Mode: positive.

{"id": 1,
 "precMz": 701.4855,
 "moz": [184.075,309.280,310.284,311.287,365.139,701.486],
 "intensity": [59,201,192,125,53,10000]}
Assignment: Tentatively CCCCCCCCC=CCCCCCCCC(=O)OCCOCCOCCOCCOCCOCCOCCOCCOCCO or a related isomer (C36H70O11, [M+Na]+). This scan alone may not settle the call. Confidence 0.55. RT = 8.5 min.
Ranked candidates for C36H70O11 [M+Na]+: 55% CCCCCCCCC=CCCCCCCCC(=O)OCCOCCOCCOCCOCCOCCOCCOCCOCCO | 45% none of these

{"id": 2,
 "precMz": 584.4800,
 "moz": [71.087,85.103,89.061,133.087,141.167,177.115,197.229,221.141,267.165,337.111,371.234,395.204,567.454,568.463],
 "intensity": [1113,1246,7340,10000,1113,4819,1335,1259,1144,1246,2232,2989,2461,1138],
 "assignment": ["C5H11+","C6H13+","C4H9O2+","C6H13O3+","","","C14H29+","C10H21O5+","","","","","C30H63O9+ (loss of NH3)",""]}
Assignment: Ion formula probably C30H66NO9+. This scan alone may not settle the call. Confidence 0.68. RT = 8.1 min

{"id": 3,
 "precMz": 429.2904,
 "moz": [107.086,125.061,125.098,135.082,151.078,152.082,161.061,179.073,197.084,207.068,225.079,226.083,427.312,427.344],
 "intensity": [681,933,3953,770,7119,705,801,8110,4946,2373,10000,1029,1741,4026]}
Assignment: Ion formula probably C23H41O7+. This scan alone may not settle the call. Much of the strong signal is not assigned to this ion. RT = 7.9 min

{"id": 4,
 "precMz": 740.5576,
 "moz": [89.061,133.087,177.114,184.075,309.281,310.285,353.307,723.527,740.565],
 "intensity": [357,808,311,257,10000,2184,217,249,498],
 "assignment": ["","C6H13O3+","","","C20H37O2+","","","",""]}
Assignment: C38H78NO12+; most likely C38H74O12 as [M+NH4]+. No structure assigned. This scan alone may not settle the call. Confidence 0.83. RT = 8.5 min.
Ranked candidates for C38H74O12 [M+NH4]+: 18% CCCCCCCCC=CCCCCCCCC(=O)OCCOCCOCCOCCOCCOCCOCCOCCOCCOCCO (in silico) | 82% none of these

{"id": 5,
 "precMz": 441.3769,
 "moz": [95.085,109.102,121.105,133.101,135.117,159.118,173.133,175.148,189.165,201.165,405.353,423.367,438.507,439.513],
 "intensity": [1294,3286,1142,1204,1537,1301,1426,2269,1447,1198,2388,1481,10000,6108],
 "assignment": ["C7H11+","C8H13+","","C10H13+","C10H15+","C12H15+","C13H17+","C13H19+","C14H21+","C15H21+","C30H45+ (loss of 2 H2O)","C30H47O+ (loss of H2O)","",""]}
Assignment: The ion is C30H49O2+. This scan alone may not settle the call. Confidence 0.97. RT = 8.4 min.
Ranked candidates for C30H52O4 [M+H-2H2O]+: 30% Protopanaxatriol, CC(C)=CCCC(C)(O)C1CCC2(C)C1C(O)CC1C3(C)CCC(O)C(C)(C)C3C(O)CC12C | 70% none of these

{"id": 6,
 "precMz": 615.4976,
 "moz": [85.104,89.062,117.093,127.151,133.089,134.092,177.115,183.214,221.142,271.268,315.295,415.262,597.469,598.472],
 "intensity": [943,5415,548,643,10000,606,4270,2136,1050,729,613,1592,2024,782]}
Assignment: Low-mass fragments fit 117.093 C6H13O2+, 89.062 C4H9O2+. Often a marker: 89.062 (polyethylene glycol unit); isomers are possible. RT = 7.6 min

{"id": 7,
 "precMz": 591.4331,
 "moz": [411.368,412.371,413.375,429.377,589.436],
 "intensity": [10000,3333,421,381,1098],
 "assignment": ["C29H47O+","","","",""]}
Assignment: Ion formula probably C35H59O7+. This scan alone may not settle the call. Confidence 0.66. RT = 8.0 min.
Ranked candidates for C35H58O7 [M+H]+: 30% CCC(CCC(C)C1CCC2C3C(=O)C=C4CC(OC5OC(CO)C(O)C(O)C5O)CCC4(C)C3CCC12C)C(C)C | 70% none of these

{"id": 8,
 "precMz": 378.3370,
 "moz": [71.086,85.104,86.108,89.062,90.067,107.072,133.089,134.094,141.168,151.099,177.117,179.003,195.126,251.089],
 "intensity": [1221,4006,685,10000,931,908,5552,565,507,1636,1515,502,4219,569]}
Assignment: Low-mass fragments fit 89.062 C4H9O2+, 71.086 C5H11+. Often a marker: 89.062 (polyethylene glycol unit); isomers are possible. RT = 7.6 min

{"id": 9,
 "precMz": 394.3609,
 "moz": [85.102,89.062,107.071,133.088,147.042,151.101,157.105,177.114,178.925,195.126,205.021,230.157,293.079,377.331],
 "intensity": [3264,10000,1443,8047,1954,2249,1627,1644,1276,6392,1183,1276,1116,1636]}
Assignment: Low-mass fragments fit 89.062 C4H9O2+, 85.102 C6H13+. Often a marker: 89.062 (polyethylene glycol unit); isomers are possible. RT = 7.4 min

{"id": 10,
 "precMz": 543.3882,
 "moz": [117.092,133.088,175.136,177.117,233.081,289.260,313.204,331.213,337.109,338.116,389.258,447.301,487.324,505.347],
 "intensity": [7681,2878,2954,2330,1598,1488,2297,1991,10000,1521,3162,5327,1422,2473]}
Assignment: Mass differences fit C4H8 to 487.324. RT = 8.0 min

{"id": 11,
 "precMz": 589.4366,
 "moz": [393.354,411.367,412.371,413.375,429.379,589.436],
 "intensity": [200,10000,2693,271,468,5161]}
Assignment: Ion formula probably C30H62NaO9+. Another ion of the same compound would help confirm this. RT = 8.0 min

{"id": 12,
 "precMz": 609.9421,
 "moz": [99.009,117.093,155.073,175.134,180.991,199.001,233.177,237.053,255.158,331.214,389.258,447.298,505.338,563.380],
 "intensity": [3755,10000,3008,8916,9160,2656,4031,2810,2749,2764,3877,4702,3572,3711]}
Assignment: Low-mass fragments fit 117.093 C6H13O2+, 99.009 C4H3O3+. RT = 8.4 min

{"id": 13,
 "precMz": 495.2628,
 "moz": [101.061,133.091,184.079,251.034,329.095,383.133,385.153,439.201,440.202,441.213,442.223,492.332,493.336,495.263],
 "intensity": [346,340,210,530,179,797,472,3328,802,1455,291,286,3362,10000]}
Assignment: Ion formula probably C30H40O4P+. This scan alone may not settle the call. RT = 8.1 min

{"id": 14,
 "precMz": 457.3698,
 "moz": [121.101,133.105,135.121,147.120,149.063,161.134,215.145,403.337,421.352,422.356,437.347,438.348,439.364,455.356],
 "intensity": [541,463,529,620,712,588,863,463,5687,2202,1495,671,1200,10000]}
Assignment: Ranked ion formulas (unconfirmed): C30H49O3+ (score 0.50, explains 76%). Mass differences fit 2 H2O to 421.352. RT = 8.1 min

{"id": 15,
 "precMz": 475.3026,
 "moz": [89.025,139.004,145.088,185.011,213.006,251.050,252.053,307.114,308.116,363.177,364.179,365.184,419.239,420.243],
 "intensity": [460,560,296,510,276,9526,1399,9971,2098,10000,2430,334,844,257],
 "assignment": ["","","","","","","","C16H20O4P+","","C20H28O4P+","","","C24H36O4P+ (loss of C4H8)",""]}
Assignment: C28H44O4P+; most likely C28H43O4P as [M+H]+. No structure assigned. Class: Organic phosphoric acids and derivatives. Confidence 0.89. RT = 8.1 min.
Ranked candidates for C28H43O4P [M+H]+: 30% bis(2,4-ditert-butylphenyl) hydrogen phosphate, CC(C)(C)c1ccc(OP(=O)(O)Oc2ccc(C(C)(C)C)cc2C(C)(C)C)c(C(C)(C)C)c1 | 7% bis(2,6-ditert-butylphenyl) hydrogen phosphate, CC(C)(C)c1cccc(C(C)(C)C)c1OP(=O)(O)Oc1c(C(C)(C)C)cccc1C(C)(C)C | 4% CC(C)(C)CC(C)(C)c1ccc(OP(=O)(O)Oc2ccc(C(C)(C)CC(C)(C)C)cc2)cc1 | 3% bis(3,5-ditert-butylphenyl) hydrogen phosphate, CC(C)(C)c1cc(OP(=O)(O)Oc2cc(C(C)(C)C)cc(C(C)(C)C)c2)cc(C(C)(C)C)c1 | 56% none of these

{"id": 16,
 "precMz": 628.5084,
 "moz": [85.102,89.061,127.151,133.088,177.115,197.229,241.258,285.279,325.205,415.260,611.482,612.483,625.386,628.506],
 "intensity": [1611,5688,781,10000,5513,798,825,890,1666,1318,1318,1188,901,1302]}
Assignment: Mass differences fit NH3 to 611.482. Low-mass fragments fit 89.061 C4H9O2+, 85.102 C6H13+. Often a marker: 89.061 (polyethylene glycol unit); isomers are possible. RT = 8.1 min

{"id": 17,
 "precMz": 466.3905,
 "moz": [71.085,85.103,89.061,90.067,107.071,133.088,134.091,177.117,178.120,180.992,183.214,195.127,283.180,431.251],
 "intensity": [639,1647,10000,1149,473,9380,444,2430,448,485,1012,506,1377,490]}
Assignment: Low-mass fragments fit 89.061 C4H9O2+, 85.103 C6H13+, 71.085 C5H11+. Often a marker: 89.061 (polyethylene glycol unit); isomers are possible. RT = 7.7 min

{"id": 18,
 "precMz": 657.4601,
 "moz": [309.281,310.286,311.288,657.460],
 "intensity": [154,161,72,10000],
 "assignment": ["C20H37O2+","","","C34H66NaO10+ precursor"]}
Assignment: Tentatively CCCCCCCCC=CCCCCCCCC(=O)OCCOCCOCCOCCOCCOCCOCCOCCO or a related isomer (C34H66O10, [M+Na]+). This scan alone may not settle the call. Confidence 0.51. RT = 8.5 min.
Ranked candidates for C34H66O10 [M+Na]+: 51% CCCCCCCCC=CCCCCCCCC(=O)OCCOCCOCCOCCOCCOCCOCCOCCO | 49% none of these

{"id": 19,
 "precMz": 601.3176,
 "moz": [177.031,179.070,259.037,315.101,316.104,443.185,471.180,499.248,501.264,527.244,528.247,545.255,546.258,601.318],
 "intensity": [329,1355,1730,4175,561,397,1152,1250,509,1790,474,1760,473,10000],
 "assignment": ["","","","","","","C20H33NaO9P+","","","C24H41NaO9P+ (loss of C4H10O)","","C24H43NaO10P+ (loss of C4H8)","","C28H51NaO10P+ precursor"]}
Assignment: C28H51NaO10P+; most likely C28H51O10P as [M+Na]+. No structure assigned. This scan alone may not settle the call. Confidence 0.75. RT = 8.3 min

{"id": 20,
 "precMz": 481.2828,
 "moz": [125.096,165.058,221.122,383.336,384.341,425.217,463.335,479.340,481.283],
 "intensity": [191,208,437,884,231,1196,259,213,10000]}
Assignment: Ion formula probably C32H37N2O2+. This scan alone may not settle the call. RT = 8.3 min

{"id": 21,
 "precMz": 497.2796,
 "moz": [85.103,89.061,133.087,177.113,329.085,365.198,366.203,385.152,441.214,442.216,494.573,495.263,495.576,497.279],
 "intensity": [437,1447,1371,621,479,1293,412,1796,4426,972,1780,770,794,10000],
 "assignment": ["C6H13+","","","","","","","C16H25N4O5S+","C20H33N4O5S+ (loss of C4H8)","","","","","C24H41N4O5S+ precursor"]}
Assignment: C24H41N4O5S+; most likely C24H40N4O5S as [M+H]+. No structure assigned. This scan alone may not settle the call. Confidence 0.76. RT = 8.1 min.
Ranked candidates for C24H40N4O5S [M+H]+: 35% Cc1c(C)c(S(=O)(=O)NC(N)=NCCCC(N)C(=O)OC(C)(C)C)c(C)c2c1OC(C)(C)CC2 | 4% Cc1c(C)c(S(=O)(=O)NC(N)=NCCCCNC(=O)OC(C)(C)C)c(C)c2c1OC(C)(C)CC2 | 61% none of these

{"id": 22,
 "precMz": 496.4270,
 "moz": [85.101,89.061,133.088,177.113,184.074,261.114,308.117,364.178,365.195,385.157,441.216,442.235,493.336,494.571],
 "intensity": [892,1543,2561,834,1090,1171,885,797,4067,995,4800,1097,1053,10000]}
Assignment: Ion formula probably C26H58NO7+. This scan alone may not settle the call. Much of the strong signal is not assigned to this ion. RT = 8.2 min

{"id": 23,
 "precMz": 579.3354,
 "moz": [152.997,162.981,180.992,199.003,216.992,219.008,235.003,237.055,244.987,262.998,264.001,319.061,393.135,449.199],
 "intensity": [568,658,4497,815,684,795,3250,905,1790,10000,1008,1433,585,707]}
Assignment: Ion formula probably C28H52O10P+. This scan alone may not settle the call. RT = 8.2 min

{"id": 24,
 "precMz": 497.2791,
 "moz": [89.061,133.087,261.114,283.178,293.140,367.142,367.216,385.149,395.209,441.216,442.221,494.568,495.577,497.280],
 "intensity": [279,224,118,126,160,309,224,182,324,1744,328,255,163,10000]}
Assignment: Mass differences fit C4H8 to 441.216. Low-mass fragments fit 89.061 C4H9O2+. Often a marker: 89.061 (polyethylene glycol unit); isomers are possible. RT = 7.7 min

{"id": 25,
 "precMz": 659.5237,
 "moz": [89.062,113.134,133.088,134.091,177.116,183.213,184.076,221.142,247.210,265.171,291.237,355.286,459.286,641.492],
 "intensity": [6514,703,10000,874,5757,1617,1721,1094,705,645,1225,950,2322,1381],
 "assignment": ["","C8H17+","","","","C13H27+","","","","","","","",""]}
Assignment: Ion formula probably C39H72NaO6+. RT = 7.6 min

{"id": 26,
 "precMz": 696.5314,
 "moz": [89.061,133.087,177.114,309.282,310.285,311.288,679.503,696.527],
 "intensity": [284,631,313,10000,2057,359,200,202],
 "assignment": ["","C6H13O3+","","C20H37O2+","","","","C36H74NO11+ precursor"]}
Assignment: Tentatively CCCCCCCCC=CCCCCCCCC(=O)OCCOCCOCCOCCOCCOCCOCCOCCOCCO or a related isomer (C36H70O11, [M+NH4]+). Confidence 0.56. RT = 8.5 min.
Ranked candidates for C36H70O11 [M+NH4]+: 56% CCCCCCCCC=CCCCCCCCC(=O)OCCOCCOCCOCCOCCOCCOCCOCCOCCO | 44% none of these

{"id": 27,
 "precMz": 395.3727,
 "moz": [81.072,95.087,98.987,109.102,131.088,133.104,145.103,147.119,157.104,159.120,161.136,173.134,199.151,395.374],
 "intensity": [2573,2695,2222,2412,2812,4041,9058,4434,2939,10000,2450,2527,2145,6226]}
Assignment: Low-mass fragments fit 109.102 C8H13+, 95.087 C7H11+, 81.072 C6H9+. RT = 7.8 min

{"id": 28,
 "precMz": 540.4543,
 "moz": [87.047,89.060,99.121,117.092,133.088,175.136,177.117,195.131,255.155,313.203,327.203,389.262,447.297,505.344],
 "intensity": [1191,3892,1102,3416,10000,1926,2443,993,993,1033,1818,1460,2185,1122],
 "assignment": ["","","","C6H13O2+","","","","","","","C14H31O8+","","",""]}
Assignment: Ion formula probably C28H62NO8+. This scan alone may not settle the call. Confidence 0.67. RT = 7.9 min

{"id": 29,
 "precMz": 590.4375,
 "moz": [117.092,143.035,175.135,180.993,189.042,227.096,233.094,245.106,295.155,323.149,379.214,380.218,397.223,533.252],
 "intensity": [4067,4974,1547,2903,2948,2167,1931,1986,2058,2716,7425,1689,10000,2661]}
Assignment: Unassigned. RT = 8.4 min

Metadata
Sample origin: Homo sapiens
Mass spectrometer: maXis
Preparation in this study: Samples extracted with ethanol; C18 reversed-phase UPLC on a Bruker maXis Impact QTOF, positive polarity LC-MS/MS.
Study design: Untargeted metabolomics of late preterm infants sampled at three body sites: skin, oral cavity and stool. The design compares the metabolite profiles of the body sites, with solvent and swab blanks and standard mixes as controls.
Material: oral cavity swab
Method: C18 RP-UPLC maXis Impact positive mode
Clinical group: healthy late preterm infant
Repository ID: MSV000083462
